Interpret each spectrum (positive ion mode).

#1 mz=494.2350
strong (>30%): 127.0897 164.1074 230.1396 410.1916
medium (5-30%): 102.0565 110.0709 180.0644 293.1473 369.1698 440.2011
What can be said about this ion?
Likely formula C20H35N3O11 ([M+H]+, ion C20H36N3O11+). A better scan would help confirm this. (p = 0.71). tR 1.7 min.
Peak assignments: 410.1916 C19H28N3O7+ (CH8O4 lost) | 230.1396 C11H20NO4+ | 164.1074 C10H14NO+ | 110.0709 C5H8N3+

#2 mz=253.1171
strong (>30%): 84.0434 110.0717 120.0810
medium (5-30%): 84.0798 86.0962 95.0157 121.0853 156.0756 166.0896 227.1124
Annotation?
By mass alone: 120.0810 C8H10N+, 110.0717 C5H8N3+, 86.0962 C5H12N+. tR 1.7 min.

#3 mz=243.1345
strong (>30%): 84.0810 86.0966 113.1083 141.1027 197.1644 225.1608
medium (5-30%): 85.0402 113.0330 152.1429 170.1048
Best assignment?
Likely formula C11H18N2O4 ([M+H]+, ion C11H19N2O4+). (p = 0.88). tR 1.5 min.
Peak assignments: 152.1429 C10H18N+ (CHNO4 lost) | 141.1027 C7H13N2O+ | 113.1083 C6H13N2+ | 86.0966 C5H12N+ | 85.0402 C3H5N2O+ | 84.0810 C5H10N+

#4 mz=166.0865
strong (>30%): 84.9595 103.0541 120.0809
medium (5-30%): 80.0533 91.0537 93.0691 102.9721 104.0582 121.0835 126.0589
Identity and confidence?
Likely formula C9H11NO2 ([M+H]+, ion C9H12NO2+). (p = 0.88). tR 1.9 min.
Candidates for C9H11NO2 [M+H]+, with the chance of each: Phenylalanine, NC(Cc1ccccc1)C(=O)O (17%) | other (83%)
Peak assignments: 120.0809 C8H10N+ (CH2O2 lost) | 103.0541 C8H7+ (CH5NO2 lost) | 93.0691 C7H9+ (C2H3NO2 lost) | 91.0537 C7H7+ (C2H5NO2 lost)

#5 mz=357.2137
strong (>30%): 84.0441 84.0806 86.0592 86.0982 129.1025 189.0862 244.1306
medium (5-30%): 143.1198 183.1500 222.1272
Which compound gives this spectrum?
Best ion formula, uncertain: C16H29N4O5+. (p = 0.55). tR 1.5 min.
Peak assignments: 189.0862 C7H13N2O4+ | 183.1500 C10H19N2O+ | 129.1025 C6H13N2O+ | 84.0806 C5H10N+ | 84.0441 C4H6NO+

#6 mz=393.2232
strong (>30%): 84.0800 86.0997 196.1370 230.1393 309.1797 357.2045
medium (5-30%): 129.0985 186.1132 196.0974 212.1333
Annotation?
Best ion formula, uncertain: C17H33N2O8+. tR 1.8 min.

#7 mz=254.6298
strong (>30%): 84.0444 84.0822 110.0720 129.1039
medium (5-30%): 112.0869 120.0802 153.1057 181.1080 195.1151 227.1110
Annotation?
Unknown. tR 1.6 min.

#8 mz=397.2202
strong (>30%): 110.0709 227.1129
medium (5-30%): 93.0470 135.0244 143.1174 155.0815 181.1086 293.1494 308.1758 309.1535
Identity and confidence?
Best ion formula, uncertain: C17H29N6O5+. A better scan would help confirm this. (p = 0.74). tR 1.6 min.
Peak assignments: 308.1758 C17H20N6+• | 293.1494 C15H21N2O4+ | 181.1086 C8H13N4O+ | 155.0815 C7H11N2O2+ | 143.1174 C7H15N2O+ | 110.0709 C5H8N3+

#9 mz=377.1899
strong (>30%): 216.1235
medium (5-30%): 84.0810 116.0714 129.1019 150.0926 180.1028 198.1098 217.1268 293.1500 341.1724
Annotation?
By mass alone: 129.1019 C6H13N2O+, 84.0810 C5H10N+. tR 1.7 min.

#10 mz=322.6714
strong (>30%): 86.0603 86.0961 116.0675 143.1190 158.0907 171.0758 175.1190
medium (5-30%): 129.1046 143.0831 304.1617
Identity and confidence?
By mass alone: 86.0961 C5H12N+, 86.0603 C4H8NO+. tR 1.5 min.

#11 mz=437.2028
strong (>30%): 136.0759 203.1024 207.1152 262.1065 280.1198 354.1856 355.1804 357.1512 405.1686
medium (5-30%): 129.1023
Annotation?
Best ion formula, uncertain: C20H29N4O7+. A better scan would help confirm this. (p = 0.75). tR 1.5 min.
Peak assignments: 262.1065 C12H14N4O3+• | 203.1024 C8H15N2O4+ | 136.0759 C8H10NO+ | 129.1023 C6H13N2O+

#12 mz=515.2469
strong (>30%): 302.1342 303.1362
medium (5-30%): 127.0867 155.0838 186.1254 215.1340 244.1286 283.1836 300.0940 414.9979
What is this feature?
Likely formula C21H34N6O9 ([M+H]+, ion C21H35N6O9+). Likely class: Carboxylic acids and derivatives. A better scan would help confirm this. (p = 0.93). tR 1.8 min.
Candidates for C21H34N6O9 [M+H]+, with the chance of each: CC(C)C(NC(=O)C(N)CC(N)=O)C(=O)N1CCCC1C(=O)NCC(=O)NC(CCC(=O)O)C(=O)O (in silico) (19%) | other (81%)
Peak assignments: 302.1342 C12H20N3O6+ | 300.0940 C10H14N5O6+ | 244.1286 C10H18N3O4+ | 127.0867 C6H11N2O+

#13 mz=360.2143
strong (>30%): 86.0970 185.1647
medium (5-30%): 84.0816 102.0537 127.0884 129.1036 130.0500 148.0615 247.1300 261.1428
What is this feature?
Best ion formula, uncertain: C16H30N3O6+. (p = 0.53). tR 1.6 min.
Candidates for C16H29N3O6 [M+H]+, with the chance of each: Ile-Val-Glu, CCC(C)C(N)C(=O)NC(C(=O)NC(CCC(=O)O)C(=O)O)C(C)C (12%) | Leu-Val-Glu, CC(C)CC(N)C(=O)NC(C(=O)NC(CCC(=O)O)C(=O)O)C(C)C (5%) | Val-Ile-Glu, CCC(C)C(NC(=O)C(N)C(C)C)C(=O)NC(CCC(=O)O)C(=O)O (5%) | other (78%)
Peak assignments: 247.1300 C10H19N2O5+ | 185.1647 C10H21N2O+ | 148.0615 C5H10NO4+ | 130.0500 C5H8NO3+ | 86.0970 C5H12N+ | 84.0816 C5H10N+

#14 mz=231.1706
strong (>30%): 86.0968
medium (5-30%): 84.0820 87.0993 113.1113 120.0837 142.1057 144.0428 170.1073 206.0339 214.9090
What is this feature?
Best ion formula, uncertain: C11H23N2O3+. Likely class: Carboxylic acids and derivatives. (p = 0.77). tR 1.7 min.
Peak assignments: 86.0968 C5H12N+

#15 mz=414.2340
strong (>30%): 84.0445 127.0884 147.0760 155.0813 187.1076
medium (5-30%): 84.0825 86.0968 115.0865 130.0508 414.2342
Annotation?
Best ion formula, uncertain: C18H32N5O6+. A better scan would help confirm this. (p = 0.71). tR 1.8 min.
Candidates for C18H31N5O6 [M+H]+, with the chance of each: CC(C)CC(NC(=O)CNC(=O)C1CCCN1)C(=O)NC(CCC(N)=O)C(=O)O (14%) | other (86%)
Peak assignments: 414.2342 precursor | 187.1076 C8H15N2O3+ | 155.0813 C7H11N2O2+ | 147.0760 C5H11N2O3+ | 130.0508 C5H8NO3+ | 115.0865 C5H11N2O+ | 86.0968 C5H12N+ | 84.0445 C4H6NO+

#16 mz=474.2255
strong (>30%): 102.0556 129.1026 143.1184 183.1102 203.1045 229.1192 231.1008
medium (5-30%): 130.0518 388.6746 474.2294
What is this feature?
By mass alone: 143.1184 C7H15N2O+, 129.1026 C6H13N2O+, 102.0556 C4H8NO2+. tR 1.5 min.

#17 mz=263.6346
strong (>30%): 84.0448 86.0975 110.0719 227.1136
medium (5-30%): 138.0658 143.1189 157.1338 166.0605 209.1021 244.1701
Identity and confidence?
Unknown. tR 1.6 min.

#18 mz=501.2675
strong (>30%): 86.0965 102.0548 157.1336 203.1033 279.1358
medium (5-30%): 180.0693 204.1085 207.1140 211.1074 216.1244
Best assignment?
Likely formula C21H36N6O8 ([M+H]+, ion C21H37N6O8+). Likely class: Polypeptides. A better scan would help confirm this. (p = 0.92). tR 1.5 min.
Candidates for C21H36N6O8 [M+H]+, with the chance of each: CC(C)CC(NC(=O)C(C)N)C(=O)NC(CC(N)=O)C(=O)N1CCCC1C(=O)NC(CO)C(=O)O (in silico) (6%) | CCC(C)C(NC(=O)C(C)N)C(=O)NC(CC(N)=O)C(=O)N1CCCC1C(=O)NC(CO)C(=O)O (in silico) (4%) | other (90%)
Peak assignments: 216.1244 C11H14N5+ | 211.1074 C10H15N2O3+ | 207.1140 C11H15N2O2+ | 180.0693 C12H8N2+• | 157.1336 C8H17N2O+ | 102.0548 C4H8NO2+ | 86.0965 C5H12N+

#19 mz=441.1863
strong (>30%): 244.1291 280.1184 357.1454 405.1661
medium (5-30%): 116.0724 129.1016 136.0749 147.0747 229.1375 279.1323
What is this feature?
Likely formula C20H28N2O9 ([M+H]+, ion C20H29N2O9+). Likely class: Carboxylic acids and derivatives. A better scan would help confirm this. (p = 0.87). tR 1.5 min.
Candidates for C20H28N2O9 [M+H]+, with the chance of each: O=C(CNC(Cc1ccc(O)cc1)C(=O)N1CCCC1C(=O)O)C(O)C(O)C(O)CO (in silico) (6%) | O=C(O)C1CCCN1C(=O)C(Cc1ccc(O)cc1)NCC1(O)OC(CO)C(O)C1O (in silico) (5%) | other (89%)
Peak assignments: 405.1661 C20H25N2O7+ (2 H2O lost) | 357.1454 C19H21N2O5+ (CH8O4 lost) | 280.1184 C14H18NO5+ | 136.0749 C8H10NO+ | 129.1016 C6H13N2O+

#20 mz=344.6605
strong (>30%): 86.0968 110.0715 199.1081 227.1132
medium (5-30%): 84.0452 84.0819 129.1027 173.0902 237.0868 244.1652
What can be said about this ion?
By mass alone: 129.1027 C6H13N2O+, 110.0715 C5H8N3+, 86.0968 C5H12N+. tR 1.8 min.

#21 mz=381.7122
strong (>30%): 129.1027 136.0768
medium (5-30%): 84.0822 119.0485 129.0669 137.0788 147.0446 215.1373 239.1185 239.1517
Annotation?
By mass alone: 129.1027 C6H13N2O+. tR 1.7 min.

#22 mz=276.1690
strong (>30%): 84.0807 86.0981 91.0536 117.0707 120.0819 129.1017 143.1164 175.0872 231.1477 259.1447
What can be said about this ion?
Neutral losses: CH3NO to 231.1477. By mass alone: 84.0807 C5H10N+. tR 1.5 min.

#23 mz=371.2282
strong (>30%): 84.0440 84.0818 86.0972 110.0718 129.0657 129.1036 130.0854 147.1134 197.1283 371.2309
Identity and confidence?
Ion formula C17H31N4O5+; adduct and structure open. A better scan would help confirm this. (p = 0.95). tR 1.6 min.
Peak assignments: 371.2309 precursor | 197.1283 C10H17N2O2+ | 147.1134 C6H15N2O2+ | 129.0657 C5H9N2O2+ | 110.0718 C5H8N3+ | 86.0972 C5H12N+ | 84.0818 C5H10N+ | 84.0440 C4H6NO+

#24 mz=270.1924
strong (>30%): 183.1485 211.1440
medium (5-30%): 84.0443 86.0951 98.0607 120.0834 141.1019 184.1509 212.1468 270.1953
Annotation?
Likely formula C12H23N5O2 ([M+H]+, ion C12H24N5O2+). (p = 0.74). tR 1.7 min.
Candidates for C12H23N5O2 [M+H]+, with the chance of each: cyclo(L-Leu-Arg), CC(C)CC1NC(=O)C(CCCNC(=N)N)NC1=O (39%) | CCC(C)C1NC(=O)C(CCCNC(=N)N)NC1=O (in silico) (5%) | other (56%)
Peak assignments: 270.1953 precursor | 211.1440 C11H19N2O2+ (CH5N3 lost) | 141.1019 C7H13N2O+ | 98.0607 C5H8NO+ | 84.0443 C4H6NO+

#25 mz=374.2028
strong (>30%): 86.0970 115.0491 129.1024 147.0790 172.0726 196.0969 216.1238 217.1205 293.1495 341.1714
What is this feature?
By mass alone: 129.1024 C6H13N2O+, 86.0970 C5H12N+. tR 1.8 min.

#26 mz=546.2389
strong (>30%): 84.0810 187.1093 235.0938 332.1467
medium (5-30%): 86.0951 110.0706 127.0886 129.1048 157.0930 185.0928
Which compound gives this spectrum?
Best ion formula, uncertain: C22H36N5O11+. A better scan would help confirm this. (p = 0.78). tR 1.7 min.
Peak assignments: 235.0938 C8H15N2O6+ | 185.0928 C8H13N2O3+ | 110.0706 C5H8N3+ | 84.0810 C5H10N+

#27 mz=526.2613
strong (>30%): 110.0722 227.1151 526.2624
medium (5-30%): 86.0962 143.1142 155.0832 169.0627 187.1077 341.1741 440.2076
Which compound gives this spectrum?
Likely formula C22H35N7O8 ([M+H]+, ion C22H36N7O8+). Likely class: Polypeptides. A better scan would help confirm this. (p = 0.86). tR 1.6 min.
Candidates for C22H35N7O8 [M+H]+, with the chance of each: CCC(C)C(NC(=O)CNC(=O)C(N)CCC(=O)O)C(=O)NC(Cc1cnc[nH]1)C(=O)NC(C)C(=O)O (in silico) (11%) | CC(C)CC(NC(=O)CNC(=O)C(N)CCC(=O)O)C(=O)NC(Cc1cnc[nH]1)C(=O)NC(C)C(=O)O (6%) | other (83%)
Peak assignments: 526.2624 precursor | 187.1077 C8H15N2O3+ | 110.0722 C5H8N3+ | 86.0962 C5H12N+

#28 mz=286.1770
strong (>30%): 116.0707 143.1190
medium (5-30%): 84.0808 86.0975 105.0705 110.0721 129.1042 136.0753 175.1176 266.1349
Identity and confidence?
Likely formula C13H23N3O4 ([M+H]+, ion C13H24N3O4+). A better scan would help confirm this. (p = 0.76). tR 1.5 min.
Candidates for C13H23N3O4 [M+H]+, with the chance of each: CC(C)CC(N)C(=O)NCC(=O)N1CCCC1C(=O)O (12%) | Ile-Gly-Pro, CCC(C)C(N)C(=O)NCC(=O)N1CCCC1C(=O)O (9%) | Gly-Ile-Pro, CCC(C)C(NC(=O)CN)C(=O)N1CCCC1C(=O)O (9%) | Gly-Leu-Pro, CC(C)CC(NC(=O)CN)C(=O)N1CCCC1C(=O)O (8%) | Ala-Val-Pro, CC(N)C(=O)NC(C(=O)N1CCCC1C(=O)O)C(C)C (5%) | other (57%)
Peak assignments: 143.1190 C7H15N2O+ | 136.0753 C8H10NO+ | 116.0707 C5H10NO2+ | 110.0721 C5H8N3+ | 105.0705 C8H9+ | 86.0975 C5H12N+ | 84.0808 C5H10N+

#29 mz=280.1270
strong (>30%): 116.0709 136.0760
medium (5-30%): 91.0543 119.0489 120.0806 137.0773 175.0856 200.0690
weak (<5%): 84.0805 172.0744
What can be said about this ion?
By mass alone: 136.0760 C8H10NO+, 120.0806 C8H10N+, 116.0709 C5H10NO2+, 91.0543 C7H7+. tR 1.8 min.

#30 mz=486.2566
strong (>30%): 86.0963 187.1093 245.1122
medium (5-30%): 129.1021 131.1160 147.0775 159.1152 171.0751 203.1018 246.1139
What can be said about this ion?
Best ion formula, uncertain: C21H36N5O8+. A better scan would help confirm this. (p = 0.76). tR 1.7 min.
Peak assignments: 245.1122 C8H15N5O4+• | 171.0751 C5H9N5O2+• | 147.0775 C5H11N2O3+ | 129.1021 C6H13N2O+ | 86.0963 C5H12N+

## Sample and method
Source given for the study: multiple bacteria species
MS platform: maXis
Preparation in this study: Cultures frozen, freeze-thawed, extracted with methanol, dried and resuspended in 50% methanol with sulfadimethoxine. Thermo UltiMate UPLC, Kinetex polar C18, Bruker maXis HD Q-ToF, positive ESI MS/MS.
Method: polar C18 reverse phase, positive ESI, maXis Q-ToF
Extract: methanol
Time: 72 h anaerobic incubation
Material: bacterial culture
Strain: Bifidobacterium sp. 12_1_47BFAA
Medium: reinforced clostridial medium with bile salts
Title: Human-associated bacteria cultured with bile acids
